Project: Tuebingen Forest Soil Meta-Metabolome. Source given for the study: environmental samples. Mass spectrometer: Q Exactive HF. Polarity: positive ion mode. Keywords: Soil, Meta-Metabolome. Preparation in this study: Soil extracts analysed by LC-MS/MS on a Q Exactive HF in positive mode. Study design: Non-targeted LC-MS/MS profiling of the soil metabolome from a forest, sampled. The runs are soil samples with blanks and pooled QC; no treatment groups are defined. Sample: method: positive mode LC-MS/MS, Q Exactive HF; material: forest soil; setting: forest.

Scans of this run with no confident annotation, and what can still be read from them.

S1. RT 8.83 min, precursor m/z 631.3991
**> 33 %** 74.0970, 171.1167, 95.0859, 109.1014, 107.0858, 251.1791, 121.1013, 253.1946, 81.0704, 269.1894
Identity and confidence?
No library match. No confident formula. By mass alone: 109.1014 C8H13+, 107.0858 C8H11+, 95.0859 C7H11+, 81.0704 C6H9+, 74.0970 C4H12N+.

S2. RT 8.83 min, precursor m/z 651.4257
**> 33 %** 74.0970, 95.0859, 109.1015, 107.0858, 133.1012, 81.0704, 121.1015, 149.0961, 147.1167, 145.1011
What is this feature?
Ion formula probably C40H59O7+. Another ion of the same compound would help confirm this.
Peak assignments: 81.0704 C6H9+; 95.0859 C7H11+; 107.0858 C8H11+; 109.1015 C8H13+

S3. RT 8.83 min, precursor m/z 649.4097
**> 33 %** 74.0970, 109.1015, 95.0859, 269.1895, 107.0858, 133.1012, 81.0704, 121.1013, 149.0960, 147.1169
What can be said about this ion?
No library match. No confident formula. By mass alone: 109.1015 C8H13+, 107.0858 C8H11+, 95.0859 C7H11+, 81.0704 C6H9+.

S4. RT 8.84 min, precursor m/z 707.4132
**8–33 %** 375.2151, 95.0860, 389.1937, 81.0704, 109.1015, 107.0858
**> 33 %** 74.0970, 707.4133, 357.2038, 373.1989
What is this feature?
Ion C40H60NaO9+, likely [M+Na]+ of C40H60O9; structure open.
Peak assignments: 81.0704 C6H9+; 95.0860 C7H11+; 107.0858 C8H11+; 109.1015 C8H13+; 357.2038 C20H30NaO4+; 373.1989 C20H30NaO5+; 375.2151 C20H32NaO5+; 389.1937 C20H30NaO6+; 707.4133 C40H60NaO9+ precursor

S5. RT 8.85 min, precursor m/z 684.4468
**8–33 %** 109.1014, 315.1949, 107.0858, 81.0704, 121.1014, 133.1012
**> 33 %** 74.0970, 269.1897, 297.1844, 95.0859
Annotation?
Ion formula probably C40H62NO8+.
Peak assignments: 81.0704 C6H9+; 95.0859 C7H11+; 107.0858 C8H11+; 109.1014 C8H13+; 269.1897 C19H25O+; 297.1844 C20H25O2+; 315.1949 C20H27O3+

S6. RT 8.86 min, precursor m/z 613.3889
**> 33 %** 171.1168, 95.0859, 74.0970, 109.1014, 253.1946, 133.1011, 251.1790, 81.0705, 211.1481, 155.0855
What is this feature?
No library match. No confident formula. By mass alone: 155.0855 C12H11+, 109.1014 C8H13+, 95.0859 C7H11+, 81.0705 C6H9+.

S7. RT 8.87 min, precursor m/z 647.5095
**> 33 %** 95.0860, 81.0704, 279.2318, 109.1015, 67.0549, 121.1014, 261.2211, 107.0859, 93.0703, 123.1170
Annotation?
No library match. No confident formula. By mass alone: 109.1015 C8H13+, 107.0859 C8H11+, 95.0860 C7H11+, 93.0703 C7H9+, 81.0704 C6H9+.

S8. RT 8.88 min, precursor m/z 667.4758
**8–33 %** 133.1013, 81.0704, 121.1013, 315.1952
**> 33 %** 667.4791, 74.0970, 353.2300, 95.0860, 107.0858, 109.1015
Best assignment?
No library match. No confident formula. By mass alone: 109.1015 C8H13+, 107.0858 C8H11+, 95.0860 C7H11+, 81.0704 C6H9+.

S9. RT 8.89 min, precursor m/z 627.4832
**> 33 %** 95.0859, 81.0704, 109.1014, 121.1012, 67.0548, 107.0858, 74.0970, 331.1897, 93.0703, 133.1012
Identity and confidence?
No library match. No confident formula. By mass alone: 109.1014 C8H13+, 107.0858 C8H11+, 95.0859 C7H11+, 93.0703 C7H9+, 81.0704 C6H9+, 74.0970 C4H12N+.

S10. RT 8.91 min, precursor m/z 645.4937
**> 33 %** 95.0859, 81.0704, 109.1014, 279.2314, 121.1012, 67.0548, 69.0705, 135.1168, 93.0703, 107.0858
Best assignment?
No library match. No confident formula. By mass alone: 109.1014 C8H13+, 107.0858 C8H11+, 95.0859 C7H11+, 93.0703 C7H9+, 81.0704 C6H9+.

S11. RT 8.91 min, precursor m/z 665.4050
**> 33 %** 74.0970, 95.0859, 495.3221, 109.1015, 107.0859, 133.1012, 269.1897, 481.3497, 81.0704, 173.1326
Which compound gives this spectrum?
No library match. No confident formula. By mass alone: 109.1015 C8H13+, 107.0859 C8H11+, 95.0859 C7H11+, 81.0704 C6H9+.

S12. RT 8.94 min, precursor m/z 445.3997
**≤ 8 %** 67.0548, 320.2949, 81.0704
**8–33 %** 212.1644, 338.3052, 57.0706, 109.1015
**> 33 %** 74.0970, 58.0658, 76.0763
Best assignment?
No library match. No confident formula. By mass alone: 109.1015 C8H13+, 81.0704 C6H9+, 76.0763 C3H10NO+.

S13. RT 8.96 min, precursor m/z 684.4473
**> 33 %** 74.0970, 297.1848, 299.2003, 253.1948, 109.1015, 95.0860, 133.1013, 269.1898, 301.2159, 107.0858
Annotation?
Ion formula probably C40H62NO8+.
Peak assignments: 95.0860 C7H11+; 107.0858 C8H11+; 109.1015 C8H13+; 253.1948 C19H25+; 269.1898 C19H25O+; 297.1848 C20H25O2+; 299.2003 C20H27O2+; 301.2159 C20H29O2+

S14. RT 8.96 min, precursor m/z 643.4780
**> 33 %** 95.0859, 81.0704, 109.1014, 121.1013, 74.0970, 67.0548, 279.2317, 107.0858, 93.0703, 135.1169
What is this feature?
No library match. No confident formula. By mass alone: 109.1014 C8H13+, 107.0858 C8H11+, 95.0859 C7H11+, 93.0703 C7H9+, 81.0704 C6H9+, 74.0970 C4H12N+.

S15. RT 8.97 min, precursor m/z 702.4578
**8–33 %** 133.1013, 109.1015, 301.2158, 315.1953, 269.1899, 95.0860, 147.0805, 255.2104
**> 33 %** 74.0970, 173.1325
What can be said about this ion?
Ion formula probably C40H64NO9+.
Peak assignments: 95.0860 C7H11+; 109.1015 C8H13+; 147.0805 C10H11O+; 255.2104 C19H27+; 269.1899 C19H25O+; 301.2158 C20H29O2+; 315.1953 C20H27O3+

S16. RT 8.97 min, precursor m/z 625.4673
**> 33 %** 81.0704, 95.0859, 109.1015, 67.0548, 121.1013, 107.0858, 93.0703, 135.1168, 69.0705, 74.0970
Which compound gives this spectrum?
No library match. No confident formula. By mass alone: 109.1015 C8H13+, 107.0858 C8H11+, 95.0859 C7H11+, 93.0703 C7H9+, 81.0704 C6H9+, 74.0970 C4H12N+.

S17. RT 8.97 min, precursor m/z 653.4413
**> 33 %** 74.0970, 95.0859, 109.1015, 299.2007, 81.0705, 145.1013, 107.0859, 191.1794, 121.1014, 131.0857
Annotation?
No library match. No confident formula. By mass alone: 109.1015 C8H13+, 107.0859 C8H11+, 95.0859 C7H11+.

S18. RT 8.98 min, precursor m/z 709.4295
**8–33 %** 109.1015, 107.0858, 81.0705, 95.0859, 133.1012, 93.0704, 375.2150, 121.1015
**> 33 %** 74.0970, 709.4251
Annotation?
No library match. No confident formula. By mass alone: 109.1015 C8H13+, 107.0858 C8H11+, 95.0859 C7H11+, 93.0704 C7H9+.

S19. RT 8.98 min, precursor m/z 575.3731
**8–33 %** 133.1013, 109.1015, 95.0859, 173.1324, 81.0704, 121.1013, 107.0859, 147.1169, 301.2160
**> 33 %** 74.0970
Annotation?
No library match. No confident formula. By mass alone: 109.1015 C8H13+, 107.0859 C8H11+, 95.0859 C7H11+, 81.0704 C6H9+.

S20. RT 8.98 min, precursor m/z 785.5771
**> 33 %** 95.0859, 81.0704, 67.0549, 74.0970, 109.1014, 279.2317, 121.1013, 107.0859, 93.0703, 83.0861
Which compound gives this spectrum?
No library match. No confident formula. By mass alone: 109.1014 C8H13+, 107.0859 C8H11+, 95.0859 C7H11+, 93.0703 C7H9+, 83.0861 C6H11+, 81.0704 C6H9+.

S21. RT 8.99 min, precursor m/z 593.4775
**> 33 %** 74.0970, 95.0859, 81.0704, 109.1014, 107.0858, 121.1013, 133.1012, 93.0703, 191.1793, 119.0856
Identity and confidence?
The ion is C36H65O6+. This scan alone may not settle the call.
Peak assignments: 81.0704 C6H9+; 93.0703 C7H9+; 95.0859 C7H11+; 107.0858 C8H11+; 109.1014 C8H13+; 119.0856 C9H11+; 191.1793 C14H23+

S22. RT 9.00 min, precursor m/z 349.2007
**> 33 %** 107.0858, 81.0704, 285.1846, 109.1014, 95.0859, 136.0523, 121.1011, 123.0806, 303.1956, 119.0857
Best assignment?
Ion C20H29O5+, likely [M+H]+ of C20H28O5; structure open.
Peak assignments: 81.0704 C6H9+; 95.0859 C7H11+; 107.0858 C8H11+; 109.1014 C8H13+; 119.0857 C9H11+; 123.0806 C8H11O+; 136.0523 C8H8O2+•; 285.1846 C19H25O2+; 303.1956 C19H27O3+

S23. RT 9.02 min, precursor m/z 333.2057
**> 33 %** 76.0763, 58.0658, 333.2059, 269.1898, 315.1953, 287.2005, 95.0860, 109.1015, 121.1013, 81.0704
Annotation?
Ion C20H29O4+, likely [M+H]+ of C20H28O4; structure open.
Peak assignments: 81.0704 C6H9+; 95.0860 C7H11+; 109.1015 C8H13+; 269.1898 C19H25O+; 287.2005 C19H27O2+; 315.1953 C20H27O3+; 333.2059 C20H29O4+ precursor

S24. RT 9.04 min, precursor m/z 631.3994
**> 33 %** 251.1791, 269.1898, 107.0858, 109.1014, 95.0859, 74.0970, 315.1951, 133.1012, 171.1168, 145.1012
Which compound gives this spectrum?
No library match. No confident formula. By mass alone: 109.1014 C8H13+, 107.0858 C8H11+, 95.0859 C7H11+.

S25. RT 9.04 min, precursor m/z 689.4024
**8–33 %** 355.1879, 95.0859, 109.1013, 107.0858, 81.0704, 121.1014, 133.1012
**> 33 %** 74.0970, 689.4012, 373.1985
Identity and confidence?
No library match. No confident formula. By mass alone: 109.1013 C8H13+, 107.0858 C8H11+, 95.0859 C7H11+, 81.0704 C6H9+, 74.0970 C4H12N+.

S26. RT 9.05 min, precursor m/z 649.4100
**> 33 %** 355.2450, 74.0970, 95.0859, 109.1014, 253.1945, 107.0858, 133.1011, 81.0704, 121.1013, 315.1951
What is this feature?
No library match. No confident formula. By mass alone: 109.1014 C8H13+, 107.0858 C8H11+, 95.0859 C7H11+, 81.0704 C6H9+, 74.0970 C4H12N+.

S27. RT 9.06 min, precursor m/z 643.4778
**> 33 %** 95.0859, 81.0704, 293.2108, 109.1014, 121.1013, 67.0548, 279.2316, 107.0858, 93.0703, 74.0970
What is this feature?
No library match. No confident formula. By mass alone: 109.1014 C8H13+, 107.0858 C8H11+, 95.0859 C7H11+, 93.0703 C7H9+, 81.0704 C6H9+, 74.0970 C4H12N+.

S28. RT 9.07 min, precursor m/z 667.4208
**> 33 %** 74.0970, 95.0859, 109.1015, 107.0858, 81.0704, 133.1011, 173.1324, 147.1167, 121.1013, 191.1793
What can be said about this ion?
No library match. No confident formula. By mass alone: 109.1015 C8H13+, 107.0858 C8H11+, 95.0859 C7H11+, 81.0704 C6H9+, 74.0970 C4H12N+.

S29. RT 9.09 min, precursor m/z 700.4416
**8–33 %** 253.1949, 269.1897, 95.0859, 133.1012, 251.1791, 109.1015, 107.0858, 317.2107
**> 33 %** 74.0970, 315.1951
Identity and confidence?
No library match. No confident formula. By mass alone: 109.1015 C8H13+, 107.0858 C8H11+, 95.0859 C7H11+.

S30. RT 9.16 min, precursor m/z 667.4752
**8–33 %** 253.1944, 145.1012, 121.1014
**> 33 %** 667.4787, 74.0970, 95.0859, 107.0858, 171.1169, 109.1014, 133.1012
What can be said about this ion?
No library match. No confident formula. By mass alone: 109.1014 C8H13+, 107.0858 C8H11+, 95.0859 C7H11+.

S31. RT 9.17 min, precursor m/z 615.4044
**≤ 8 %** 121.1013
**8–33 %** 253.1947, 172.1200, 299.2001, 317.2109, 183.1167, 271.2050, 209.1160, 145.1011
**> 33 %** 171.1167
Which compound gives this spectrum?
Ion formula probably C40H55O5+. Another ion of the same compound would help confirm this.
Peak assignments: 183.1167 C14H15+; 253.1947 C19H25+; 271.2050 C19H27O+; 299.2001 C20H27O2+; 317.2109 C20H29O3+

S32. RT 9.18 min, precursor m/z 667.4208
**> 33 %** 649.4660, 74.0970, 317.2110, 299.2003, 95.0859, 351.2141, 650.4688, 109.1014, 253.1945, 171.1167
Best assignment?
Ion formula probably C40H59O8+. Another ion of the same compound would help confirm this.
Peak assignments: 95.0859 C7H11+; 109.1014 C8H13+; 253.1945 C19H25+; 299.2003 C20H27O2+; 317.2110 C20H29O3+

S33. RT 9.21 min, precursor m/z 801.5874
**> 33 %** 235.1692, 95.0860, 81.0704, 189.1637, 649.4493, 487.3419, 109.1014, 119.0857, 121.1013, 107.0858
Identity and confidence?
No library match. No confident formula. By mass alone: 119.0857 C9H11+, 109.1014 C8H13+, 107.0858 C8H11+, 95.0860 C7H11+, 81.0704 C6H9+.

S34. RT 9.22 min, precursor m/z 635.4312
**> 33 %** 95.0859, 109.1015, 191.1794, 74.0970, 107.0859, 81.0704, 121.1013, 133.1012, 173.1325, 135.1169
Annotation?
Ion formula probably C31H64NaO11+. Another ion of the same compound would help confirm this.
Peak assignments: 81.0704 C6H9+; 95.0859 C7H11+; 107.0859 C8H11+; 109.1015 C8H13+; 191.1794 C14H23+
